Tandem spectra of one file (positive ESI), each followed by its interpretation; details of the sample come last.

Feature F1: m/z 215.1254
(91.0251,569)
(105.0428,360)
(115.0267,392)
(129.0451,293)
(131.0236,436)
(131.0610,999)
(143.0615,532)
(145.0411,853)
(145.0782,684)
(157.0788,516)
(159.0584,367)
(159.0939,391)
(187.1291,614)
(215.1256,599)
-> Mass differences fit CO to 187.1291. Elutes at 4.8 min.

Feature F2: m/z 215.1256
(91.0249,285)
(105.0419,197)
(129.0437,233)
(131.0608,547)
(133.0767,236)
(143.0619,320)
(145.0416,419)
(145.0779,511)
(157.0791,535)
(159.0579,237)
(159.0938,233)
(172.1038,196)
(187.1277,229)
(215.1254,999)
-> Unknown. Elutes at 4.9 min.

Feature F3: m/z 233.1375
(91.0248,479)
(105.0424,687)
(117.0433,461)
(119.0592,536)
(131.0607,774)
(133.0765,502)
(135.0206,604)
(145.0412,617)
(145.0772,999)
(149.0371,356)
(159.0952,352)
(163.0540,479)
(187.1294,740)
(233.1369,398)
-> Not annotated. Elutes at 5.1 min.

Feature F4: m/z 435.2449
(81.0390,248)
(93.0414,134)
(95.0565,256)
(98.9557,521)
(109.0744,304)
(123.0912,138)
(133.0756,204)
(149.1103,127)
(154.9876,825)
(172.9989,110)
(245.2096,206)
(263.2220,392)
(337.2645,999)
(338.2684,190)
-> Low-mass fragments fit 133.0756 C8H9N2+, 123.0912 C7H11N2+. Elutes at 5.1 min.

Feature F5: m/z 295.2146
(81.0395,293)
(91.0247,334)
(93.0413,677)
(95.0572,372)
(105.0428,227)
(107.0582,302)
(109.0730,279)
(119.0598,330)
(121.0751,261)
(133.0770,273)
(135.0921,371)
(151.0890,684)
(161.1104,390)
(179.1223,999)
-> Low-mass fragments fit 135.0921 C8H11N2+, 119.0598 C7H7N2+. Elutes at 5.1 min.

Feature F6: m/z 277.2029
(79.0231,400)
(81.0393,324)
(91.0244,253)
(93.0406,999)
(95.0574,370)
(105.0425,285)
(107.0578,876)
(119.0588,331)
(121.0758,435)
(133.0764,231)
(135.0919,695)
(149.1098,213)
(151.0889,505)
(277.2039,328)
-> Low-mass fragments fit 135.0919 C8H11N2+, 133.0764 C8H9N2+, 121.0758 C7H9N2+. Elutes at 5.1 min.

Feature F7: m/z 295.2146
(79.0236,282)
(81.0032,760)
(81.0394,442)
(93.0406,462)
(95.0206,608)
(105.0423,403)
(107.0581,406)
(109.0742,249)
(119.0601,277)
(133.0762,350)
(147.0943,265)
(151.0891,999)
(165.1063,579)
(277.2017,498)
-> Low-mass fragments fit 133.0762 C8H9N2+, 119.0601 C7H7N2+. Elutes at 5.2 min.

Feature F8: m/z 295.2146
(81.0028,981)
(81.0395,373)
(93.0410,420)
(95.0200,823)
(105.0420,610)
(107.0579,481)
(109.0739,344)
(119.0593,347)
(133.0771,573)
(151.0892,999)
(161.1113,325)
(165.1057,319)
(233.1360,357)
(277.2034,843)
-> Mass differences fit H2O to 277.2034. Elutes at 5.3 min.

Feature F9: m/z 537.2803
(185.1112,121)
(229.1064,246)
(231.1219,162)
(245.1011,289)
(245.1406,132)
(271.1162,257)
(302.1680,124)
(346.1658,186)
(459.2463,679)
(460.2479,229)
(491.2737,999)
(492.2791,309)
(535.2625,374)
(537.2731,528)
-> Mass differences fit CH2O2 to 491.2737. Elutes at 5.4 min.

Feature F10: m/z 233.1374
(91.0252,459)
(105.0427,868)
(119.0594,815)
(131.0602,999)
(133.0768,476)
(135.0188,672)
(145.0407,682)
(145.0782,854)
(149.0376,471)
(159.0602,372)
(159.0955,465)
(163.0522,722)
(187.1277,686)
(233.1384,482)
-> No confident match or formula. Elutes at 5.6 min.

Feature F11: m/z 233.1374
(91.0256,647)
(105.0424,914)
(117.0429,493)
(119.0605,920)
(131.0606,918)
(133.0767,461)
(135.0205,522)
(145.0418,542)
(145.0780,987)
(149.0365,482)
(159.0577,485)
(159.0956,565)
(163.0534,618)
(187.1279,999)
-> Not annotated. Elutes at 5.6 min.

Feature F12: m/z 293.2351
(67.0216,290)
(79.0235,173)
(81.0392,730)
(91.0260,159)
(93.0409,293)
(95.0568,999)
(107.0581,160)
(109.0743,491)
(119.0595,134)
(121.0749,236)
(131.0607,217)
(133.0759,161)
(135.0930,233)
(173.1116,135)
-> Low-mass fragments fit 133.0759 C8H9N2+. Elutes at 5.7 min.

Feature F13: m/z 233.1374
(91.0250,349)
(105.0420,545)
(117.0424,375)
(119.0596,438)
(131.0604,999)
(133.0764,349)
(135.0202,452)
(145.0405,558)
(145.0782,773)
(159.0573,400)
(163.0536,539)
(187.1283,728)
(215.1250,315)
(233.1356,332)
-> Low-mass fragments fit 119.0596 C7H7N2+. Elutes at 5.7 min.

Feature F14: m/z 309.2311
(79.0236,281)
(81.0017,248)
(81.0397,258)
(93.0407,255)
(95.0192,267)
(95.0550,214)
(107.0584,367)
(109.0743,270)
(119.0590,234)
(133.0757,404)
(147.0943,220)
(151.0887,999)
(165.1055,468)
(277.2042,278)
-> Mass differences fit CH4O to 277.2042. Low-mass fragments fit 133.0757 C8H9N2+. Elutes at 5.8 min.

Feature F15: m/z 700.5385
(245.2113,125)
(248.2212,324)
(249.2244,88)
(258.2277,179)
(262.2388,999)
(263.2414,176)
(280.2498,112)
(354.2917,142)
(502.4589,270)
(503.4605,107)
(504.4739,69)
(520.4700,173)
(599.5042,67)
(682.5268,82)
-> A weak lead: HexCer 33:2;O3, C39H73NO9, [M+H]+. Elutes at 6.7 min.
Fragment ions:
- 245.2113 C14H29O3+
- 248.2212 C13H30NO3+
- 262.2388 C14H32NO3+
- 354.2917 C25H38O+•
- 520.4700 C33H62NO3+ (loss of C6H12O6)
- 682.5268 C39H72NO8+ (loss of H2O)

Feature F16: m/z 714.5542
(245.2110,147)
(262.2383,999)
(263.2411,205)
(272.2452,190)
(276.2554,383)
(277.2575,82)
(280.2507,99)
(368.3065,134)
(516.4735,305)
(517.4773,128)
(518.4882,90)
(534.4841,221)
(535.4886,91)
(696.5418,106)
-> A weak lead: HexCer 34:2;O3, C40H75NO9, [M+H]+. Elutes at 6.9 min.
Fragment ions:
- 245.2110 C14H29O3+
- 262.2383 C14H32NO3+
- 368.3065 C26H40O+•
- 696.5418 C40H74NO8+ (loss of H2O)

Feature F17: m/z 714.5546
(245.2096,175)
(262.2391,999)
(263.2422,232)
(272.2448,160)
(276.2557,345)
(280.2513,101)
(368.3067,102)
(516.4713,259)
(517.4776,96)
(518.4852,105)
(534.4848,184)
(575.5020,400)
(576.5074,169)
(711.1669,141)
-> A weak lead: HexCer 34:2;O3, C40H75NO9, [M+H]+. Elutes at 6.9 min.
Fragment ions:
- 262.2391 C14H32NO3+
- 368.3067 C26H40O+•
- 516.4713 C38H60+•
- 518.4852 C38H62+•
- 575.5020 C37H67O4+ (loss of C3H9NO5)

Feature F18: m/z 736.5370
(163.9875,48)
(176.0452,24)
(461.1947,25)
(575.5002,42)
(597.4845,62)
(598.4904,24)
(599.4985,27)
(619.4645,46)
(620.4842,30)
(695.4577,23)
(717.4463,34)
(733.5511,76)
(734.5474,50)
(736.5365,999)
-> Best ion formula, uncertain: C40H75NNaO9+. This ion alone may not settle the call. Elutes at 6.9 min.

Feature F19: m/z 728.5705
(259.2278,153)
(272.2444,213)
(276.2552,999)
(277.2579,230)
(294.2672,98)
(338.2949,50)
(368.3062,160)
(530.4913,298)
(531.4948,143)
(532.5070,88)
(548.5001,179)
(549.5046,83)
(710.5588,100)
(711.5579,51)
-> Best ion formula, uncertain: C41H78NO9+. A better scan would help confirm this. Elutes at 7.1 min.

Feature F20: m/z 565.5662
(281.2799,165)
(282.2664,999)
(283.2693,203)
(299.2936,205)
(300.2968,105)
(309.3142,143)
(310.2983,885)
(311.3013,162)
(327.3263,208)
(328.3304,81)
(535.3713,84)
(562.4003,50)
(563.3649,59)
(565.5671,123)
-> Candidate ion formulas, none certain: C36H73N2O2+ (score 0.16, explains 45%). Elutes at 7.3 min.

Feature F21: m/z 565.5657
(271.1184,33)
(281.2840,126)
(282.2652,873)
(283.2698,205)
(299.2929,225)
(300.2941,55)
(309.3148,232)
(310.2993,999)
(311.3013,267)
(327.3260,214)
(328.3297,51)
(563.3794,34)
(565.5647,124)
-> Candidate ion formulas, none certain: C36H73N2O2+ (score 0.19, explains 60%). Elutes at 7.3 min.

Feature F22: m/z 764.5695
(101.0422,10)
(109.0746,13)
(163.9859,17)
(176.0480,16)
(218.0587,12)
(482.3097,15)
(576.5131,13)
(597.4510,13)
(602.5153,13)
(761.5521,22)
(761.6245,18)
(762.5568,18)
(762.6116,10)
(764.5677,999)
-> Best ion formula, uncertain: C42H79NNaO9+. This ion alone may not settle the call. Elutes at 7.3 min.

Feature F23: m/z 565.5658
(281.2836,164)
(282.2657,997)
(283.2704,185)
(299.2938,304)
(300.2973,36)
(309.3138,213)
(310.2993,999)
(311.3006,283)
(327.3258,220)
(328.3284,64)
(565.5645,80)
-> Candidate ion formulas, none certain: C36H73N2O2+ (score 0.46, explains 69%). Elutes at 7.4 min.

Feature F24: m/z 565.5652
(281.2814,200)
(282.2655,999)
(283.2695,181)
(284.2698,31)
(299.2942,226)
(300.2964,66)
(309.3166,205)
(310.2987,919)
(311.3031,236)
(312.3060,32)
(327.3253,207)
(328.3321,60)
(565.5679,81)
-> Candidate ion formulas, none certain: C36H73N2O2+ (score 0.14, explains 62%). Elutes at 7.4 min.

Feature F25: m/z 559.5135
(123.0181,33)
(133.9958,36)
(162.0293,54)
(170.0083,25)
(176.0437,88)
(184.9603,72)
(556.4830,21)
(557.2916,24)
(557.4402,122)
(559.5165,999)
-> Low-mass fragments fit 170.0083 C6H4NO5+, 123.0181 C5H3N2O2+. Elutes at 8.3 min.

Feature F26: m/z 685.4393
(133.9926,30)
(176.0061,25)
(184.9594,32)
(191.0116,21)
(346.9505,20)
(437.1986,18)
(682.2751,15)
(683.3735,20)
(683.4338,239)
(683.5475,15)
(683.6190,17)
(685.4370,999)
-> Best ion formula, uncertain: C42H63NaO4P+. This ion alone may not settle the call. Elutes at 8.4 min.

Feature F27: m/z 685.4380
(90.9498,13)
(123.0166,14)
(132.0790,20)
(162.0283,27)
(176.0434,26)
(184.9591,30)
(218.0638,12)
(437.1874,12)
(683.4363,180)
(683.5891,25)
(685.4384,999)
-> Best ion formula, uncertain: C42H63NaO4P+. This ion alone may not settle the call. Elutes at 8.4 min.

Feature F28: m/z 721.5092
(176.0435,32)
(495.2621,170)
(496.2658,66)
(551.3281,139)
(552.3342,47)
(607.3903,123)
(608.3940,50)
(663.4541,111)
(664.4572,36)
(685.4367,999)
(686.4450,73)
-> Best ion formula, uncertain: C44H70N2O4P+. This ion alone may not settle the call. Much of the strong signal is not assigned to this ion. Elutes at 8.5 min.

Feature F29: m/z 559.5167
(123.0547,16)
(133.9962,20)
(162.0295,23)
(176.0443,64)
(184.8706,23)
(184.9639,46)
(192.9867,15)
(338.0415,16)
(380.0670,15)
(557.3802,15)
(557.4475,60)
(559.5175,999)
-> Reads as inorganic or metal-containing ion. A better scan would help confirm this. Elutes at 8.6 min.

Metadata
Organism or sample type: Lactarius scrobiculatus
MS platform: impact HD
Study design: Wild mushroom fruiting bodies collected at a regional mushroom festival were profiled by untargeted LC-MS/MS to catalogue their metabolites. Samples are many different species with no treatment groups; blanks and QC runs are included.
Sample: setting: wild collected, mushroom festival, rural; extract: methanol; material: mushroom fruiting body tissue
Study: Mount Pisgah Mushrooms 2019 Samples
Keywords: Mushrooms, Mount Pisgah
Repository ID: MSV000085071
